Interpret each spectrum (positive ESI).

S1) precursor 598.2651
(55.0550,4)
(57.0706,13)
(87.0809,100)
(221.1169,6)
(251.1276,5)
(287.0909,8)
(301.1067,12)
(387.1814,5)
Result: Candidate ion formulas, none certain: C32H40NO10+ 0.63. Assuming C32H40NO10+: main product ions: 387.1814 C22H27O6+, 301.1067 C17H17O5+, 287.0909 C16H15O5+, 251.1276 C14H19O4+, 221.1169 C13H17O3+, 87.0809 C5H11O+, 57.0706 C4H9+, 55.0550 C4H7+. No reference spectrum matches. Eluted at 295 s.

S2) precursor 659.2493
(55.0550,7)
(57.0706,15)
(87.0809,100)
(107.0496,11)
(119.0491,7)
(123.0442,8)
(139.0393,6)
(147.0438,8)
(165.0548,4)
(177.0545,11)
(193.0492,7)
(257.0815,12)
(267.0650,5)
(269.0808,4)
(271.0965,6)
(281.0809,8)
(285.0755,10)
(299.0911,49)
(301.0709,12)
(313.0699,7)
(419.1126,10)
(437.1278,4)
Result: Candidate ion formulas, none certain: C37H39O11+ 0.54. Top candidate: [M+H]+ of C37H38O11. Assuming C37H39O11+: fragments: 419.1126 C24H19O7+, 313.0699 C17H13O6+, 301.0709 C16H13O6+, 299.0911 C17H15O5+, 285.0755 C16H13O5+, 281.0809 C17H13O4+, 271.0965 C16H15O4+, 269.0808 C16H13O4+, 267.0650 C16H11O4+, 257.0815 C15H13O4+, 193.0492 C10H9O4+, 177.0545 C10H9O3+, 165.0548 C9H9O3+, 147.0438 C9H7O2+, 139.0393 C7H7O3+, 123.0442 C7H7O2+, 119.0491 C8H7O+, 107.0496 C7H7O+, 87.0809 C5H11O+, 57.0706 C4H9+, 55.0550 C4H7+. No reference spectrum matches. Eluted at 296 s.

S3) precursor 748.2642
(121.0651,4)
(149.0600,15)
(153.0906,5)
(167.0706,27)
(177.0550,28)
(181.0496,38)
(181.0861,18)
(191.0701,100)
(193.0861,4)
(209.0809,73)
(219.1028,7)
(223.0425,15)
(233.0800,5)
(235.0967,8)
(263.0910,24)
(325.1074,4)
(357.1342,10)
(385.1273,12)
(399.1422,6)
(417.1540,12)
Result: Candidate ion formulas, none certain: C32H46NO19+ 0.70. Top candidate: [M+NH4]+ of C32H42O19. Assuming C32H46NO19+: main product ions: 417.1540 C22H25O8+, 399.1422 C22H23O7+, 385.1273 C21H21O7+, 357.1342 C20H21O6+, 325.1074 C19H17O5+, 263.0910 C14H15O5+, 235.0967 C13H15O4+, 233.0800 C13H13O4+, 219.1028 C13H15O3+, 209.0809 C11H13O4+, 193.0861 C11H13O3+, 191.0701 C11H11O3+, 181.0861 C10H13O3+, 181.0496 C9H9O4+, 177.0550 C10H9O3+, 167.0706 C9H11O3+, 153.0906 C9H13O2+, 149.0600 C9H9O2+, 121.0651 C8H9O+. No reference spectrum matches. Eluted at 297 s.

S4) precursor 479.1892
(63.9229,3)
(73.8897,3)
(149.9159,4)
(293.8671,6)
(302.2904,4)
(355.1409,4) = C17H23O8+
(393.1882,14) = C19H30NaO7+ (C3H2O3 lost)
(431.3335,5)
(435.1974,43) = C21H32NaO8+ (CO2 lost)
(479.1886,100) = C22H32NaO10+ precursor
Result: Best ion formula, uncertain: C22H32NaO10+. Eluted at 303 s.

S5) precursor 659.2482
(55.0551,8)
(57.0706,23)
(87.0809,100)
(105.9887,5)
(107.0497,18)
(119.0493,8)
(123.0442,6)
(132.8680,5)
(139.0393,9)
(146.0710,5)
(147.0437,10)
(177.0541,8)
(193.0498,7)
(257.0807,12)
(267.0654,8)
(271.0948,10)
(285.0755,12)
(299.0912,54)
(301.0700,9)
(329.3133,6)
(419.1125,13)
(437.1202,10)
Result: By mass alone: 146.0710 C8H8N3+, 139.0393 C7H7O3+, 123.0442 C7H7O2+, 107.0497 C7H7O+, 87.0809 C5H11O+, 57.0706 C4H9+, 55.0551 C4H7+. Formula: undetermined. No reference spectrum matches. Eluted at 305 s.

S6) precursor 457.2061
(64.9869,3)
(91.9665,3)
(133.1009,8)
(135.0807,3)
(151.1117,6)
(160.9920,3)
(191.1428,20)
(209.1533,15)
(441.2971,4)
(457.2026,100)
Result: Mass differences fit C12H20O10 to 133.1009. By mass alone: 135.0807 C9H11O+, 133.1009 C10H13+. Formula: undetermined. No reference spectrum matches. Eluted at 305 s.

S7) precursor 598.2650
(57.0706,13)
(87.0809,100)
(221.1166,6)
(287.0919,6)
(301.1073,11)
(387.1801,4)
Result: Best ion formula, uncertain: C29H42NO12+. The selected precursor is its M+2 isotope peak. Eluted at 305 s.

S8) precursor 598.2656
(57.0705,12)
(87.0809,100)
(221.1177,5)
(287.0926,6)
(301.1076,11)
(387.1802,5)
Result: By mass alone: 87.0809 C5H11O+, 57.0705 C4H9+. Candidate ion formulas, none certain: C32H40NO10+ 0.47. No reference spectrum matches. Eluted at 306 s.

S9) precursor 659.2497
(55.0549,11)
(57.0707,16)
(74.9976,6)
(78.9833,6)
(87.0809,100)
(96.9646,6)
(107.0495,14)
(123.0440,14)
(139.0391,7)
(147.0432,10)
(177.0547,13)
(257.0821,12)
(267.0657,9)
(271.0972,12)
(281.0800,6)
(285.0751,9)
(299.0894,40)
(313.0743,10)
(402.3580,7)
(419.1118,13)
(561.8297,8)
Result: By mass alone: 139.0391 C7H7O3+, 107.0495 C7H7O+, 87.0809 C5H11O+, 57.0707 C4H9+, 55.0549 C4H7+. Formula: undetermined. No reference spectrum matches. Eluted at 307 s.

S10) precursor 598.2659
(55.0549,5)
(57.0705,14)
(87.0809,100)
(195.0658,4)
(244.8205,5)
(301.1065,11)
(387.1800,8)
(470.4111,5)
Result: Best ion formula, uncertain: C29H42NO12+. The selected precursor is its M+2 isotope peak. Eluted at 307 s.

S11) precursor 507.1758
(219.0184,5)
(237.0279,5)
(249.0284,5)
(329.1261,12) = C18H19NO5+•
(347.1376,60) = C21H19N2O3+
(369.1324,5) = C21H21O6+
(461.1688,100) = C26H25N2O6+ (CH2O2 lost)
(479.1779,6)
Result: Best ion formula, uncertain: C27H27N2O8+. This ion alone may not settle the call. Eluted at 309 s.

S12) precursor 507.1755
(165.0911,4) = C10H13O2+
(167.0700,9) = C9H11O3+
(329.1276,11) = C21H17N2O2+
(347.1378,54) = C21H19N2O3+
(369.1361,6)
(461.1694,100) = C26H25N2O6+ (CH2O2 lost)
(479.1809,7) = C26H27N2O7+ (CO lost)
(507.1744,5) = C27H27N2O8+ precursor
Result: Best ion formula, uncertain: C27H27N2O8+. This ion alone may not settle the call. Eluted at 309 s.

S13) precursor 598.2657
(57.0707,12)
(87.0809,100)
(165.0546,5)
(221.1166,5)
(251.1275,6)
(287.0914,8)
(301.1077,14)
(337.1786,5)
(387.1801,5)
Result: By mass alone: 87.0809 C5H11O+, 57.0707 C4H9+. Candidate ion formulas, none certain: C32H40NO10+ 0.39. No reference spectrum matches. Eluted at 311 s.

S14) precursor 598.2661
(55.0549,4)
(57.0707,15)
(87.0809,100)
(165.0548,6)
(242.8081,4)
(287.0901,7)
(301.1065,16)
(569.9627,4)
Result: By mass alone: 87.0809 C5H11O+, 57.0707 C4H9+. Candidate ion formulas, none certain: C27H45NNaO10S+ 0.13. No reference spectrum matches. Eluted at 311 s.

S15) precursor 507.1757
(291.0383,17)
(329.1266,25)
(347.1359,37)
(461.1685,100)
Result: Best ion formula, uncertain: C27H27N2O8+. This ion alone may not settle the call. Eluted at 314 s.

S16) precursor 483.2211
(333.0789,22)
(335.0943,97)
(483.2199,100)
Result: Candidate ion formulas, none certain: C22H36NaO10+ 0.26. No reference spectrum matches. Eluted at 321 s.

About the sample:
Species: Goeppertia zebrina
Mass spectrometer: Orbitrap Fusion
Setting: botanical garden, adult live plants
Material: leaf
Project: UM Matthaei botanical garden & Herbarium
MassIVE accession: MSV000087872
